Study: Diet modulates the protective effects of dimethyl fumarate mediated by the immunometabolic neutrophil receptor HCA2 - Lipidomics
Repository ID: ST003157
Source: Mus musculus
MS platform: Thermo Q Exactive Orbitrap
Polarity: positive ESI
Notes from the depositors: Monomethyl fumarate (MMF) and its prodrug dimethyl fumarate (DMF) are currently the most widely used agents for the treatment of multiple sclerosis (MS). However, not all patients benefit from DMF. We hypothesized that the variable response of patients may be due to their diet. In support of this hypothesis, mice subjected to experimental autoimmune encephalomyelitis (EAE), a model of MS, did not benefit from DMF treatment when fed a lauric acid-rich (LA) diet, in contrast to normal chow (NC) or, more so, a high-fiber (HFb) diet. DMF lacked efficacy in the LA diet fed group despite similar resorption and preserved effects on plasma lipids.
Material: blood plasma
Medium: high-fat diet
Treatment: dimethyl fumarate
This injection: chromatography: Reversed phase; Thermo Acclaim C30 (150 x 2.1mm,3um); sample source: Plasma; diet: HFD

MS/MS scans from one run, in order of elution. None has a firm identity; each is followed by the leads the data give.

add_spectrum(spectrum_id="S1", precursor=354.3367, charge="1+", retention_time_s=322, collision_energy=27.5, peaks=[(57.0704, 4, "C4H9+"), (85.1015, 5, "C6H13+"), (88.0760, 100, "C4H10NO+"), (354.3378, 72, "C22H44NO2+ precursor")])
ID: Ion C22H44NO2+, likely [M+H]+ of C22H43NO2; structure open. Confidence 0.88.
Candidates for C22H43NO2 [M+H]+, with the chance of each: 1-morpholin-4-yloctadecan-1-one, CCCCCCCCCCCCCCCCCC(=O)N1CCOCC1, p=27%; something else, p=73%

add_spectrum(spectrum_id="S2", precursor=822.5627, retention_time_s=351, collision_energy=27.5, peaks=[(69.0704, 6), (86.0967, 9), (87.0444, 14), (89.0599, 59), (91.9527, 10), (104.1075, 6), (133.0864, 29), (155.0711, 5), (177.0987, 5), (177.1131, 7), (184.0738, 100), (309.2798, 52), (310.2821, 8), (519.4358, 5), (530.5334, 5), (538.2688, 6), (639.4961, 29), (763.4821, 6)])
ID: Small ions: 104.1075 C5H14NO+, 89.0599 C4H9O2+, 87.0444 C4H7O2+, 86.0967 C5H12N+, 69.0704 C5H9+. No confident formula. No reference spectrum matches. The spectrum may be mixed.

add_spectrum(spectrum_id="S3", precursor=446.3997, charge="1+", retention_time_s=385, collision_energy=27.5, peaks=[(91.9483, 6), (91.9534, 9), (131.1290, 6), (428.3901, 100, "C29H50NO+ loss of H2O")])
ID: Best ion formula, uncertain: C29H52NO2+. Confidence 0.88.

add_spectrum(spectrum_id="S4", precursor=697.5239, charge="1+", retention_time_s=434, collision_energy=27.5, peaks=[(63.8834, 9), (85.9222, 14), (86.0969, 26, "C5H12N+"), (91.9504, 38), (142.1879, 11), (146.9825, 31, "C2H5NaO4P+"), (196.8805, 10), (323.3250, 11), (370.7823, 12), (442.9102, 13), (514.4635, 100), (581.9113, 14), (638.4492, 44, "C34H66NNaO6P+ loss of C3H9N")])
ID: [M+Na]+ of SM 32:1;O2, C37H75N2O6P. A better scan would help confirm this. Confidence 0.90.

add_spectrum(spectrum_id="S5", precursor=531.4066, charge="1+", retention_time_s=436, collision_energy=27.5, peaks=[(57.0704, 24, "C4H9+"), (69.0703, 6, "C5H9+"), (71.0859, 25, "C5H11+"), (73.0287, 22, "C3H5O2+"), (83.0856, 5, "C6H11+"), (85.1015, 17, "C6H13+"), (97.1017, 7, "C7H13+"), (105.0009, 100, "C3H5O2S+"), (111.1174, 5, "C8H15+"), (123.0113, 6, "C3H7O3S+")])
ID: Likely CCCCCCCCCCCCOC(=O)CCSCCC(=O)OCCCCCCC(O)CCCCC or a close isomer (C30H58O5S, [M+H]+). Confidence 0.87.
Candidates for C30H58O5S [M+H]+, with the chance of each: Didodecyl 3,3'-sulphinylbispropionate, CCCCCCCCCCCCOC(=O)CC[S+]([O-])CCC(=O)OCCCCCCCCCCCC, p=30%; CCCCCCCCCCCCOC(=O)CCSCCC(=O)OCCCCCCC(O)CCCCC, p=5%; CCCCCCCCCCCCOC(=O)CCSCC(O)C(=O)OCCCCCCCCCCCC, p=4%; CC(C)CCCCCCCCCOC(=O)CC[S+]([O-])CCC(=O)OCCCCCCCCCC(C)C (in silico), p=3%; CCCCCCCCCCCCOC(=O)CCSCCC(=O)OCCCCCCCCCCCCO (in silico), p=3%; something else, p=55%

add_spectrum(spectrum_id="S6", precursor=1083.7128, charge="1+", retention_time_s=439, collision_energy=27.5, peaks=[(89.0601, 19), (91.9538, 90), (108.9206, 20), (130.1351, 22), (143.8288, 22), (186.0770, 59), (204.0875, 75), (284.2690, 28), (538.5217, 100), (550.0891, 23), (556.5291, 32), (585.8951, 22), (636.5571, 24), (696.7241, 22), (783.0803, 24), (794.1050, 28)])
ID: Small ions: 130.1351 C6H16N3+, 89.0601 C4H9O2+. No confident formula. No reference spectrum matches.

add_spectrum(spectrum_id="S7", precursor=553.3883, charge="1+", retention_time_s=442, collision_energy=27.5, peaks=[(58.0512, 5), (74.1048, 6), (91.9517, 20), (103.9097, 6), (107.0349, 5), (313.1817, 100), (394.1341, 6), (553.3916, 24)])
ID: No confident formula. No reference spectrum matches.

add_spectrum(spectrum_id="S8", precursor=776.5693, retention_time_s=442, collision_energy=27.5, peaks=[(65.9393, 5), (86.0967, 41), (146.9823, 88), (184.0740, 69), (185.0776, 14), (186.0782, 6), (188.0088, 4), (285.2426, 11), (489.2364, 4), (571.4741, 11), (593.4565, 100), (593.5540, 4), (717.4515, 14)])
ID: Tentatively the lipid PC 34:2;O (C42H80NO9P, [M+H]+). The selected precursor is its M+2 isotope peak. Confidence 0.70. The spectrum may be mixed.

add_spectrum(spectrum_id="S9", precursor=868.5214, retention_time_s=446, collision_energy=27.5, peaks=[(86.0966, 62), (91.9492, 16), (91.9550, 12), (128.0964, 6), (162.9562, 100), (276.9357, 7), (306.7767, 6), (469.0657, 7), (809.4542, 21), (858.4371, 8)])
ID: Losses from the precursor: C3H9N to 809.4542. Small ions: 86.0966 C5H12N+. No confident formula. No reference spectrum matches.

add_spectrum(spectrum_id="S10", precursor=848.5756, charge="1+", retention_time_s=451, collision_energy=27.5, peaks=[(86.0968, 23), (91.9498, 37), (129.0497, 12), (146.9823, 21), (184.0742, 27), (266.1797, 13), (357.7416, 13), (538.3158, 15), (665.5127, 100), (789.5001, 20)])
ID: Losses from the precursor: C3H9N to 789.5001. Small ions: 86.0968 C5H12N+. No confident formula. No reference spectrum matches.

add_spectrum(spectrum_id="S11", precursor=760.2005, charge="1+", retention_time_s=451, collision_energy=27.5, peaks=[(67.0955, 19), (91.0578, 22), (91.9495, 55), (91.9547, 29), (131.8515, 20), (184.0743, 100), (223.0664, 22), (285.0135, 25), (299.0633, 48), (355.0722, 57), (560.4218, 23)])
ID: Likely siloxane background ion. Confidence 0.95.

add_spectrum(spectrum_id="S12", precursor=876.5515, charge="1+", retention_time_s=451, collision_energy=27.5, peaks=[(86.0966, 32, "C5H12N+"), (91.9531, 100), (146.9825, 32, "C2H5NaO4P+"), (179.1143, 21), (193.2015, 22), (221.9114, 24), (693.4807, 64), (702.4296, 30, "C41H62NNaO5P+ loss of C9H18O3")])
ID: Composition C50H80NNaO8P+; not identified further. A better scan would help confirm this. Confidence 0.95.

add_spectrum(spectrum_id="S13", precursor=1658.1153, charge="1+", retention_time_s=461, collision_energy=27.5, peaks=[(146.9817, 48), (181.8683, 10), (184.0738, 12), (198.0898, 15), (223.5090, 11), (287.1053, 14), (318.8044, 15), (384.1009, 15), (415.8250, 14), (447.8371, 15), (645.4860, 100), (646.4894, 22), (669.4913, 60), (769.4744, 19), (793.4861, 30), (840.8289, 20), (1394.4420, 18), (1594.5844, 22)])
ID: Best ion formula, uncertain: C94H160N2NaO16P2+. Another ion of the same compound would help confirm this. Much of the strong signal is not assigned to this ion.

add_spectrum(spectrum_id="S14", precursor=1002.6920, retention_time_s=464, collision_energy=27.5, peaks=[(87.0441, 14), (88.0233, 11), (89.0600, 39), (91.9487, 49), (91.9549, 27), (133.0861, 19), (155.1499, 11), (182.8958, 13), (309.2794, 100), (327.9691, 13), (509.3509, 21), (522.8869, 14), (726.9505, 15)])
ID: Small ions: 89.0600 C4H9O2+, 87.0441 C4H7O2+. No confident formula. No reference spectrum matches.

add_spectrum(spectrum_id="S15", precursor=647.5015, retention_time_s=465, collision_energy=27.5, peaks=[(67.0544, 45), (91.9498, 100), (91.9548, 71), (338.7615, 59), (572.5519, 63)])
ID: Likely inorganic or metal-containing ion. Confidence 0.65.

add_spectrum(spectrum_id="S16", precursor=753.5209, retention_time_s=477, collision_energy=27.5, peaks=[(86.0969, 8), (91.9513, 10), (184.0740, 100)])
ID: Composition C40H76NNaO8P+; not identified further. The selected precursor is its M+1 isotope peak. Confidence 0.91. The spectrum may be mixed.

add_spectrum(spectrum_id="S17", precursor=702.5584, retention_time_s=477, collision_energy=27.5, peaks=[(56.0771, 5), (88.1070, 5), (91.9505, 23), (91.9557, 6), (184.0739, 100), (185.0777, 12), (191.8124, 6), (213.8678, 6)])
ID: Tentatively the lipid SM 34:2;O2 (C39H77N2O6P, [M+H]+). The selected precursor is its M+1 isotope peak. Confidence 0.67.

add_spectrum(spectrum_id="S18", precursor=1588.1206, retention_time_s=480, collision_energy=27.5, peaks=[(146.9822, 19), (184.0740, 100, "C5H15NO4P+"), (198.0899, 5, "C6H17NO4P+"), (599.5050, 4), (600.5085, 5), (621.4877, 23), (622.4906, 24), (623.4937, 9), (745.4802, 8), (746.4853, 10), (747.4857, 5), (804.5519, 7), (805.5577, 9), (806.5627, 6)])
ID: Best ion formula, uncertain: C90H161N2O16P2+. Another ion of the same compound would help confirm this. Confidence 0.52.

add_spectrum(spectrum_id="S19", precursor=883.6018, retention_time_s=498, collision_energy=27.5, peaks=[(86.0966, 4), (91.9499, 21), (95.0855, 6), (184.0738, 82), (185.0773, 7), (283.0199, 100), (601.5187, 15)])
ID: Probably PC 44:10, C52H84NO8P, as [M+H]+. The selected precursor is its M+1 isotope peak. Confidence 0.82. The spectrum may be mixed.

add_spectrum(spectrum_id="S20", precursor=822.6010, retention_time_s=498, collision_energy=27.5, peaks=[(86.0967, 9, "C5H12N+"), (91.9482, 5), (91.9541, 7), (102.0554, 9, "C4H8NO2+"), (184.0739, 100, "C5H15NO4P+")])
ID: Ion C47H85NO8P+, likely [M+H]+ of C47H84NO8P; structure open. Class: Glycerophospholipids. Confidence 0.88. The spectrum may be mixed.

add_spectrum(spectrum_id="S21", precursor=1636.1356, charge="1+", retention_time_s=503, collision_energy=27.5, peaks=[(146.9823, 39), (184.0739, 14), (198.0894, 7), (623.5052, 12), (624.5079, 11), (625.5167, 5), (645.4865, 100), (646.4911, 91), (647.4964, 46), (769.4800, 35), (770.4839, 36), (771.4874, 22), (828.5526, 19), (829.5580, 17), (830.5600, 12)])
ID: Best ion formula, uncertain: C94H161N2O16P2+. Another ion of the same compound would help confirm this. Much of the strong signal is not assigned to this ion.

add_spectrum(spectrum_id="S22", precursor=794.5114, retention_time_s=504, collision_energy=27.5, peaks=[(86.0966, 5, "C5H12N+"), (184.0740, 100)])
ID: Tentatively the lipid PC 34:3 (C42H78NO8P, [M+K]+). Another ion of the same compound would help confirm this. Confidence 0.69. The spectrum may be mixed.

add_spectrum(spectrum_id="S23", precursor=830.5670, retention_time_s=534, collision_energy=27.5, peaks=[(71.9443, 6), (86.0967, 44, "C5H12N+"), (91.9497, 7), (146.9822, 99, "C2H5NaO4P+"), (184.0744, 27), (339.2902, 10), (489.2383, 5, "C25H39NaO6P+"), (625.5180, 12), (647.5030, 100), (771.4873, 10)])
ID: Ion C46H82NNaO8P+, likely [M+Na]+ of C46H82NO8P; structure open. Class: Glycerophospholipids. Confidence 0.75.

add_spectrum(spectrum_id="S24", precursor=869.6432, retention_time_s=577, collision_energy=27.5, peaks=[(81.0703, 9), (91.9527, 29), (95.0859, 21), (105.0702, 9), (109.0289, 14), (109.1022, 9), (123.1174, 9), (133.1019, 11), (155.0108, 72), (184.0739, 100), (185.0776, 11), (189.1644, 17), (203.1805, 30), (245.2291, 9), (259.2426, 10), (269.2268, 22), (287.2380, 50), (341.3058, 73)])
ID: Small ions: 133.1019 C10H13+, 123.1174 C9H15+, 109.1022 C8H13+, 105.0702 C8H9+, 95.0859 C7H11+, 81.0703 C6H9+. No confident formula. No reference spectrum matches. The spectrum may be mixed.

add_spectrum(spectrum_id="S25", precursor=746.5696, charge="1+", retention_time_s=580, collision_energy=27.5, peaks=[(184.0740, 100, "C5H15NO4P+")])
ID: Ion C41H81NO8P+, likely [M+H]+ of C41H80NO8P; structure open. Confidence 0.88.
